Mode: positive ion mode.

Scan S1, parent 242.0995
strong (>30%): 242.1004 [precursor]
medium (5-30%): 138.0915 [C8H12NO+ (loss of CH5NaO4)] 224.1294 139.0736 [C6H12NaO2+ (loss of C3H5NO3)] 197.1278
weak (<5%): 156.1016 [C8H14NO2+ (loss of CH3NaO3)] 151.0733 [C7H12NaO2+ (loss of C2H5NO3)] 111.0923 224.1657 182.1154 224.0884 210.1248 126.0913 [C7H12NO+ (loss of C2H5NaO4)] 112.0758 [C6H10NO+ (loss of C3H7NaO4)] 182.0812 [C9H12NO3+ (loss of H5NaO2)] 86.0972 [C5H12N+ (loss of C4H5NaO5)] 225.1278 128.0703 [C6H10NO2+ (loss of C3H7NaO3)]
Best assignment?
Tentative composition C9H17NNaO5+. (p = 0.69). Observed at 113 s.

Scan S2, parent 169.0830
strong (>30%): 151.0727 139.0727
weak (<5%): 84.0562 [C3H6N3+ (loss of C2H3N3O)] 97.0513 169.0835 [precursor] 151.1218
Best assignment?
Tentative composition C5H9N6O+. (p = 0.65). Observed at 114 s.

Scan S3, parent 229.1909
strong (>30%): 229.1909 [precursor]
medium (5-30%): 157.1336 [C8H17N2O+ (loss of C4H8O)] 128.0708 [C6H10NO2+ (loss of C6H15N)] 170.0812
weak (<5%): 151.0730 85.0766 [C4H9N2+ (loss of C8H16O2)] 111.0444 [C6H7O2+ (loss of C6H18N2)] 110.0603 [C6H8NO+ (loss of C6H17NO)] 126.0551 169.0972 84.0450 [C4H6NO+ (loss of C8H19NO)] 197.0781 152.0707 211.1092 139.0727 83.0497 [C5H7O+ (loss of C7H18N2O)] 151.0865 201.1597 [C10H21N2O2+ (loss of C2H4)]
Best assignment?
Tentative composition C12H25N2O2+. (p = 0.52). Observed at 115 s.

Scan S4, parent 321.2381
strong (>30%): 86.0970 [C5H12N+] 321.2383 [precursor]
medium (5-30%): 276.1805 [C13H26NO5+ (loss of C2H7N)] 114.0917 [C6H12NO+] 151.0728 180.1019
weak (<5%): 183.0991 139.0728 153.0883 303.1656
What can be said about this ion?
Tentative composition C15H33N2O5+. (p = 0.74). Observed at 117 s.

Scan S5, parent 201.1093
strong (>30%): 139.0727 151.0726
medium (5-30%): 126.0122 183.0990 [C6H11N6O+ (loss of H2O)] 169.0832
weak (<5%): 201.1057 97.0513
Identity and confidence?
Tentative composition C6H13N6O2+. (p = 0.82). Observed at 118 s.
Structure candidates for C6H12N6O2 [M+H]+, most likely first: COCNc1nc(N)nc(NCO)n1, p=41%; other, p=59%

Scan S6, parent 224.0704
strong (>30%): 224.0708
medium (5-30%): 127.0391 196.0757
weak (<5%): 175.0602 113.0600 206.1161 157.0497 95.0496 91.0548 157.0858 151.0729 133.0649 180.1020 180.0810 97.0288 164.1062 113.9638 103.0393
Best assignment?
Neutral losses: CO to 196.0757. Small ions: 113.0600 C6H9O2+, 103.0393 C4H7O3+, 97.0288 C5H5O2+, 95.0496 C6H7O+, 91.0548 C7H7+. Possible markers: 91.0548 (benzyl or tropylium). No formula scored well. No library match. Observed at 120 s.

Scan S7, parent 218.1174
strong (>30%): 218.1186 [precursor]
medium (5-30%): 126.0551 [C6H8NO2+ (loss of C7H8)] 98.0605 [C5H8NO+ (loss of C8H8O)] 84.0450 [C4H6NO+ (loss of C9H10O)] 138.0550 [C7H8NO2+ (loss of C6H8)] 140.0705 [C7H10NO2+ (loss of C6H6)] 158.0813
weak (<5%): 139.0728 182.0810 146.0811 168.0654 130.0413 [C9H6O+•] 152.0775 141.0550 86.0606 [C4H8NO+ (loss of C9H8O)] 172.1334 200.0912 116.0710 [C5H10NO2+ (loss of C8H6)]
What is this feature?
C13H16NO2+; most likely C13H15NO2 as [M+H]+. No structure assigned. (p = 0.78). Observed at 123 s.

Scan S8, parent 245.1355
strong (>30%): 151.0726
medium (5-30%): 165.0883 [C6H9N6+ (loss of C2H8O3)] 195.0988 [C7H11N6O+ (loss of CH6O2)] 213.1092 [C7H13N6O2+ (loss of CH4O)]
weak (<5%): 183.0989 163.0726 181.0832
Which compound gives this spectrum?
Tentative composition C8H17N6O3+. A better scan would help confirm this. (p = 0.69). Observed at 124 s.
Structure candidates for C8H16N6O3 [M+H]+, most likely first: COCNc1nc(NCO)nc(NCOC)n1, p=25%; COCN(COC)c1nc(N)nc(NCO)n1, p=11%; other, p=64%

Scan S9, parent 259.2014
strong (>30%): 259.2014 [precursor]
medium (5-30%): 170.1176 [C9H16NO2+ (loss of C4H11NO)] 138.0550 [C7H8NO2+ (loss of C6H19NO)] 151.0728
weak (<5%): 99.0809 [C6H11O+ (loss of C7H16N2O2)] 90.0918 [C4H12NO+ (loss of C9H15NO2)] 153.0884 139.0729 170.0269 201.1600 [C10H21N2O2+ (loss of C3H6O)] 183.0990 241.1193 112.0760 [C6H10NO+ (loss of C7H17NO2)] 102.0553 [C4H8NO2+ (loss of C9H19NO)] 213.0704 86.0606 [C4H8NO+ (loss of C9H19NO2)] 165.0890 242.0750
What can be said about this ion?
Tentative composition C13H27N2O3+. This spectrum alone may not be enough to confirm it. (p = 0.57). Observed at 125 s.

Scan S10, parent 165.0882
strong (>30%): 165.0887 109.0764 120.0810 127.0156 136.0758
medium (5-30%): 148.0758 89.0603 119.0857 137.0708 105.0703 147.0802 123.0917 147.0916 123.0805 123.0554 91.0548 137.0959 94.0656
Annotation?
Small ions: 137.0708 C7H9N2O+, 136.0758 C8H10NO+, 123.0917 C7H11N2+, 123.0805 C8H11O+, 123.0554 C6H7N2O+, 120.0810 C8H10N+, 109.0764 C6H9N2+, 94.0656 C6H8N+, 89.0603 C4H9O2+. Possible markers: 136.0758 (tyrosine immonium), 120.0810 (phenylalanine immonium), 89.0603 (polyethylene glycol unit). No formula scored well. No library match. Observed at 126 s.

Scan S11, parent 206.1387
strong (>30%): 76.0764 [C3H10NO+ (loss of C6H10O3)] 206.1376 [precursor] 188.1285 [C9H18NO3+ (loss of H2O)]
medium (5-30%): 102.0554 [C4H8NO2+ (*C(=O)NCCCO)] 170.1176 [C9H16NO2+ (loss of 2 H2O)] 102.0918 [C5H12NO+ (loss of C4H8O3)] 160.1118 95.0497 [C6H7O+ (loss of C3H13NO3)] 146.0963 103.0758 [C5H11O2+ (*C(O)C(C)(C)CO)] 188.1076 85.0653 [C5H9O+ (loss of C4H11NO3)]
weak (<5%): 84.0449 114.0554 160.0757 146.0810 148.0871 146.0604
Best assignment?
Likely Dexpanthenol, CC(C)(CO)C(O)C(=O)NCCCO (C9H19NO4, [M+H]+). Class: Fatty Acyls. (p = 0.81). Observed at 127 s.
Structure candidates for C9H19NO4 [M+H]+, most likely first: Dexpanthenol, CC(C)(CO)C(O)C(=O)NCCCO, p=81%; other, p=19%

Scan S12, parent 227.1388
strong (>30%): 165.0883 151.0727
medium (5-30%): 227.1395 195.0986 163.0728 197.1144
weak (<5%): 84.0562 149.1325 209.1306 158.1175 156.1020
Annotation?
Ion formula C11H19N2O3+; adduct and structure open. Another ion of the same compound would help confirm this. Some main peaks are unassigned, so the spectrum may be mixed. Observed at 135 s.

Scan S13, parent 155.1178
strong (>30%): 155.1178 [precursor]
medium (5-30%): 138.0914 [C8H12NO+ (loss of NH3)] 127.0728 139.0726 137.1073 [C8H13N2+ (loss of H2O)] 113.9639 123.0918 [C7H11N2+ (loss of CH4O)]
weak (<5%): 95.0860 [C7H11+ (loss of CH4N2O)] 95.0496 [C6H7O+ (loss of C2H8N2)] 110.0968 [C7H12N+ (loss of CH3NO)] 131.9744 151.0726 93.0703 [C7H9+ (loss of CH6N2O)] 127.0503 90.9482 109.0651 [C7H9O+ (loss of CH6N2)] 137.0596 109.1015
Annotation?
Tentative composition C8H15N2O+. (p = 0.81). Observed at 139 s.

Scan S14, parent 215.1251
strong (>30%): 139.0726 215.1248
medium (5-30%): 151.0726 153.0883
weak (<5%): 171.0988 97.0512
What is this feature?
Tentatively 2-N,4-N-bis(methoxymethyl)-1,3,5-triazine-2,4,6-triamine, COCNc1nc(N)nc(NCOC)n1 or a related isomer (C7H14N6O2, [M+H]+). (p = 0.51). Observed at 140 s.
Structure candidates for C7H14N6O2 [M+H]+, most likely first: 2-N,2-N-bis(methoxymethyl)-1,3,5-triazine-2,4,6-triamine, COCN(COC)c1nc(N)nc(N)n1, p=30%; 2-N,4-N-bis(methoxymethyl)-1,3,5-triazine-2,4,6-triamine, COCNc1nc(N)nc(NCOC)n1, p=30%; other, p=40%

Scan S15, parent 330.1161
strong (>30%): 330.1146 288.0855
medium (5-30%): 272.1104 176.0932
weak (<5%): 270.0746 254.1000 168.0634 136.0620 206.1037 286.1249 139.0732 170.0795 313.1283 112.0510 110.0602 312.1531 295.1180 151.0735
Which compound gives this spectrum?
Ion formula C12H21NNaO8+; adduct and structure open. Another ion of the same compound would help confirm this. Observed at 141 s.

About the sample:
Source given for the study: environmental samples
Acquired on: Q Exactive
Preparation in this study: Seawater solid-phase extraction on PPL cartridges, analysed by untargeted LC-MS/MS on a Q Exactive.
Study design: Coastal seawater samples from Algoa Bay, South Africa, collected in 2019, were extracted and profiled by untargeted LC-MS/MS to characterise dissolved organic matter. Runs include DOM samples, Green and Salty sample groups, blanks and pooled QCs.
Extract: PPL solid-phase extraction
Material: coastal sea water DOM
Data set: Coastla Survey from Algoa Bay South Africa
